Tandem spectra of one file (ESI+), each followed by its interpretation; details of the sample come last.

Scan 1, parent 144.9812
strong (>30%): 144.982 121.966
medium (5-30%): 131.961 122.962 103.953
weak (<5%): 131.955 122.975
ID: Likely inorganic or metal-containing ion. (p = 0.80). It comes off at 9.2 min.

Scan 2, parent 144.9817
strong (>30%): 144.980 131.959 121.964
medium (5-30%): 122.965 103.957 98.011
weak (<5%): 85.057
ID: Likely inorganic or metal-containing ion. (p = 0.80). It comes off at 9.2 min.

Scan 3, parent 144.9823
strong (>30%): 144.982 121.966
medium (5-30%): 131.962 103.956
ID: Ion formula C5H2N2NaS+; adduct and structure open. A better scan would help confirm this. Much of the strong signal is not assigned to this ion. It comes off at 9.3 min.

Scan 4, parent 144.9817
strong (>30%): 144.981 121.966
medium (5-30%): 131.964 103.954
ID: Likely inorganic or metal-containing ion. (p = 0.80). It comes off at 8.9 min.

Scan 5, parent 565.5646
strong (>30%): 565.564 [precursor] 310.313 [C20H40NO+] 282.280 [C18H36NO+]
medium (5-30%): 327.343 311.311 310.276 [C19H36NO2+] 309.331 299.306 [C18H39N2O+] 283.289 281.297 [C18H37N2+]
ID: [M+H]+ of C36H72N2O2; probably N-[2-(hexadecanoylamino)ethyl]octadecanamide, CCCCCCCCCCCCCCCCCC(=O)NCCNC(=O)CCCCCCCCCCCCCCC or a near isomer. (p = 0.75). It comes off at 9.7 min.
Possible structures for C36H72N2O2 [M+H]+ (probability): 0.75 N-[2-(hexadecanoylamino)ethyl]octadecanamide, CCCCCCCCCCCCCCCCCC(=O)NCCNC(=O)CCCCCCCCCCCCCCC | 0.25 none of these

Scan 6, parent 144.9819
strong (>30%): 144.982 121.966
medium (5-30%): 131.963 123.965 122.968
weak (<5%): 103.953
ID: Likely inorganic or metal-containing ion. (p = 0.80). It comes off at 9.1 min.

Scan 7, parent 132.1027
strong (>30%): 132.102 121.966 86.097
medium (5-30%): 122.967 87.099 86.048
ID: Ion C6H14NO2+, likely [M+H]+ of C6H13NO2; structure open. It comes off at 9.8 min.

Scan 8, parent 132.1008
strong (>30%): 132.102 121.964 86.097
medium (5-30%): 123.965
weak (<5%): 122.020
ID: Ion formula C6H14NO2+; adduct and structure open. A better scan would help confirm this. It comes off at 9.5 min.

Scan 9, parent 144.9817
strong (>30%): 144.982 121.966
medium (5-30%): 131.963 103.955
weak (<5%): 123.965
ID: Likely inorganic or metal-containing ion. (p = 0.80). It comes off at 9.1 min.

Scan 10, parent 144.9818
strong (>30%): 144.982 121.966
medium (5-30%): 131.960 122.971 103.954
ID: Likely inorganic or metal-containing ion. (p = 0.80). It comes off at 8.9 min.

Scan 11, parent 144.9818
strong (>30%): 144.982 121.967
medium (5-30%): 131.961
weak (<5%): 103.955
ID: Likely inorganic or metal-containing ion. (p = 0.80). It comes off at 9.1 min.

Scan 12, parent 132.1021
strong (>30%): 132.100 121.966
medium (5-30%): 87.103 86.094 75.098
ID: Tentative composition C6H14NO2+. It comes off at 9.3 min.

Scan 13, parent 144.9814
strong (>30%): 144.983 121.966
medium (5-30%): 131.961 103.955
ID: Likely inorganic or metal-containing ion. (p = 0.80). It comes off at 9.1 min.

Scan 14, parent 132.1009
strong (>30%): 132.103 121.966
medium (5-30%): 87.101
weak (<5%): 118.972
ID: Tentative composition C6H14NO2+. It comes off at 9.3 min.

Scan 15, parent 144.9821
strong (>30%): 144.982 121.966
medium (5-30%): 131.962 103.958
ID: Tentative composition C5H2N2NaS+. A better scan would help confirm this. Much of the strong signal is not assigned to this ion. It comes off at 9.2 min.

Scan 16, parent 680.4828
strong (>30%): 664.449 [C41H63NO4P+ (loss of CH4)] 663.455 [C42H64O4P+ (loss of NH3)] 551.324 [C34H48O4P+ (loss of C8H19N)] 495.265 [C30H40O4P+ (loss of C12H27N)] 439.205 [C26H32O4P+] 383.142 [C22H24O4P+] 327.080
medium (5-30%): 608.397 607.389 [C38H56O4P+ (loss of C4H11N)] 496.278
ID: Tentative composition C42H67NO4P+. A better scan would help confirm this. (p = 0.82). It comes off at 9.1 min.

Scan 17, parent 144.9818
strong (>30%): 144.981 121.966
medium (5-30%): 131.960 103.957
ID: Likely inorganic or metal-containing ion. (p = 0.80). It comes off at 9.0 min.

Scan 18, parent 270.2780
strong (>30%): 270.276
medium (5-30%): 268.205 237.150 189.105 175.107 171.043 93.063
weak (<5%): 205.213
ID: Tentative composition C17H36NO+. A better scan would help confirm this. It comes off at 8.9 min.

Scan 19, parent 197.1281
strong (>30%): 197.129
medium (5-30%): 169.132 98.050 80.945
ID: Tentative composition C10H17N2O2+. A better scan would help confirm this. It comes off at 8.9 min.

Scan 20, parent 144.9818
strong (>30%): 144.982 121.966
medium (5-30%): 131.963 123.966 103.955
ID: Tentative composition C5H2N2NaS+. A better scan would help confirm this. Much of the strong signal is not assigned to this ion. It comes off at 9.1 min.

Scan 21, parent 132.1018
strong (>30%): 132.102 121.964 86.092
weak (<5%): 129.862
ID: Ion formula C6H14NO2+; adduct and structure open. Much of the strong signal is not assigned to this ion. It comes off at 9.5 min.

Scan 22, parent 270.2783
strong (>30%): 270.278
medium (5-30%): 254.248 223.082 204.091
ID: Tentative composition C17H36NO+. It comes off at 9.4 min.

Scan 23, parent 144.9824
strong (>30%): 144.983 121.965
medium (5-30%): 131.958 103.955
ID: Tentative composition C5H2N2NaS+. A better scan would help confirm this. Much of the strong signal is not assigned to this ion. It comes off at 9.4 min.

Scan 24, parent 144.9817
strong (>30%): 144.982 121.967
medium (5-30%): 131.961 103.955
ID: Tentative composition C5H2N2NaS+. A better scan would help confirm this. Much of the strong signal is not assigned to this ion. It comes off at 9.0 min.

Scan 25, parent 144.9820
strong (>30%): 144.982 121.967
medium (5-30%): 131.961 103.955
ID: Ion formula C5H2N2NaS+; adduct and structure open. A better scan would help confirm this. Much of the strong signal is not assigned to this ion. It comes off at 9.1 min.

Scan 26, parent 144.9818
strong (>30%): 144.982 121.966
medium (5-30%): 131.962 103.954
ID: Likely inorganic or metal-containing ion. (p = 0.80). It comes off at 9.0 min.

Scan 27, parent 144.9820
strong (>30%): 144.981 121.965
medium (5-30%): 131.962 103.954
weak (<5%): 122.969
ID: Likely inorganic or metal-containing ion. (p = 0.80). It comes off at 9.4 min.

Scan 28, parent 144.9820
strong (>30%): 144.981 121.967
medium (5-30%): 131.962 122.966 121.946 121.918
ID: Probably not a sample metabolite as such: chromium adduct ion, CrC2H7NO3+. (p = 0.86). It comes off at 9.2 min.

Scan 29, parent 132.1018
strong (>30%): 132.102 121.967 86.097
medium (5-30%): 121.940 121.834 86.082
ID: Ion C6H14NO2+, likely [M+H]+ of C6H13NO2; structure open. It comes off at 9.8 min.

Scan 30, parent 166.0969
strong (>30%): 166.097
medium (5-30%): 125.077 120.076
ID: Ion formula C8H12N3O+; adduct and structure open. A better scan would help confirm this. It comes off at 9.6 min.

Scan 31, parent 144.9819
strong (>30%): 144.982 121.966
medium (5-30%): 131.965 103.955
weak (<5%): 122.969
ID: Likely inorganic or metal-containing ion. (p = 0.80). It comes off at 9.3 min.

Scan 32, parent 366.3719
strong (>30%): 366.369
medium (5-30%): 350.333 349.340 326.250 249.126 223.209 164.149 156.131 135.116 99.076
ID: Tentative composition C24H48NO+. A better scan would help confirm this. It comes off at 9.0 min.

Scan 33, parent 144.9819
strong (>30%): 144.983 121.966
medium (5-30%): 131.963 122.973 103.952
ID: Likely inorganic or metal-containing ion. (p = 0.80). It comes off at 9.2 min.

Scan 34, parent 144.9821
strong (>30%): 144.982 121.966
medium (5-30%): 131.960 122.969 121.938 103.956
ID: Likely inorganic or metal-containing ion. (p = 0.80). It comes off at 9.0 min.

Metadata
Sample origin: Staphylococcus epidermidis
Instrument: maXis
Sample: material: bacterial culture supernatant extract; extract: methanol; setting: healthy human skin isolate; medium: Tryptic Soy Broth
Study: Staphylococcus healthy skin isolates
